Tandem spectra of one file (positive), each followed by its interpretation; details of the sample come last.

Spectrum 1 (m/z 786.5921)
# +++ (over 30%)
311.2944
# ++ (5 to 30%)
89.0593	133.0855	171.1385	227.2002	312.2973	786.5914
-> Tentatively CCCCCCCCCCCCCCCCCC(=O)OCCOCCOCCOCCOCCOCCOCCOCCOCCOCCOCCO or a related isomer (C40H80O13, [M+NH4]+). Estimated probability 0.66. tR 385 s.
Assigned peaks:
786.5914 C40H84NO13+ (precursor)
311.2944 C20H39O2+
227.2002 C14H27O2+
171.1385 C10H19O2+
133.0855 C6H13O3+
89.0593 C4H9O2+
Structure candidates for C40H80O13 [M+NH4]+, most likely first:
66% CCCCCCCCCCCCCCCCCC(=O)OCCOCCOCCOCCOCCOCCOCCOCCOCCOCCOCCO
34% none of these

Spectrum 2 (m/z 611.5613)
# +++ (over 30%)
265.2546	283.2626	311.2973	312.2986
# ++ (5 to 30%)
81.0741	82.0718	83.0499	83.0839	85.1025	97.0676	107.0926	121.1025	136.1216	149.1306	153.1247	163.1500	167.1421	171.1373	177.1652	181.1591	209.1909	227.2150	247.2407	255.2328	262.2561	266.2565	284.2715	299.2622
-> C38H75O5+; most likely C38H74O5 as [M+H]+. No structure assigned. tR 571 s.

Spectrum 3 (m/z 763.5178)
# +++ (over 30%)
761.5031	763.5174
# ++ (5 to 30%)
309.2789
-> Tentative composition C38H76NaO13+. This ion alone may not settle the call. tR 349 s.

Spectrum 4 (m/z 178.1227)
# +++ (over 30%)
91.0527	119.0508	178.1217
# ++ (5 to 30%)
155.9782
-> Tentative composition C11H16NO+. tR 606 s.

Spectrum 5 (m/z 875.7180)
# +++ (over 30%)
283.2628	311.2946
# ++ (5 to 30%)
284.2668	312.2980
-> Tentatively CCCCCCCCCCCCCCCCCC(=O)OCCOCCOCCOCCOCCOCCOCCOCCOC(=O)CCCCCCCCCCCCCCC or a related isomer (C50H98O11, [M+H]+). Estimated probability 0.51. tR 599 s.
Assigned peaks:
311.2946 C20H39O2+
283.2628 C18H35O2+
Structure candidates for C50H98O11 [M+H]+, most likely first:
40% CCCCCCCCCCCCCCCCCC(=O)OCCOCCOCCOCCOCCOCCOCCOCCOC(=O)CCCCCCCCCCCCCCC
60% none of these

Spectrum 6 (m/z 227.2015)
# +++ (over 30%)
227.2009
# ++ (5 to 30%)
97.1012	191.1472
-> Tentative composition C14H27O2+. A better scan would help confirm this. Estimated probability 0.57. tR 456 s.
Assigned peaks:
227.2009 C14H27O2+ (precursor)
97.1012 C7H13+

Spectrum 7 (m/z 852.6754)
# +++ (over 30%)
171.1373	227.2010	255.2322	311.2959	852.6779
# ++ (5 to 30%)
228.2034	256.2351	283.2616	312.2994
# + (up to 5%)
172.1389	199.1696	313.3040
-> Tentative composition C46H94NO12+. This ion alone may not settle the call. Estimated probability 0.65. tR 478 s.
Assigned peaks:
852.6779 C46H94NO12+ (precursor)
255.2322 C16H31O2+
227.2010 C14H27O2+
199.1696 C12H23O2+
171.1373 C10H19O2+

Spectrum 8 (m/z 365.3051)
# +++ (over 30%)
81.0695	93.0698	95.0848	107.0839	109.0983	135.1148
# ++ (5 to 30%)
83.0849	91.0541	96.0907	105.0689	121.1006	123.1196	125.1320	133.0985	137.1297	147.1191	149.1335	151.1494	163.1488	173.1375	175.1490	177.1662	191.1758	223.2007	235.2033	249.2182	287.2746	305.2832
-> Ion formula C23H41O3+; adduct and structure open. A better scan would help confirm this. Estimated probability 0.95. tR 353 s.
Assigned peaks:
305.2832 C21H37O+ (loss of C2H4O2)
175.1490 C13H19+
163.1488 C12H19+
125.1320 C9H17+
121.1006 C9H13+
105.0689 C8H9+
95.0848 C7H11+
93.0698 C7H9+
91.0541 C7H7+
83.0849 C6H11+
81.0695 C6H9+

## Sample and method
Sample origin: Homo sapiens
Mass spectrometer: maXis
Preparation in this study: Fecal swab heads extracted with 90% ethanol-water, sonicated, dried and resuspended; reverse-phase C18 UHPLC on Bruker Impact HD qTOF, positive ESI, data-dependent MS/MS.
Sample: extract: 90% ethanol-water; material: feces (swab extract)
Project: AMG Veg 500 09222016
Keywords: fecal, American Gut, plant eaters
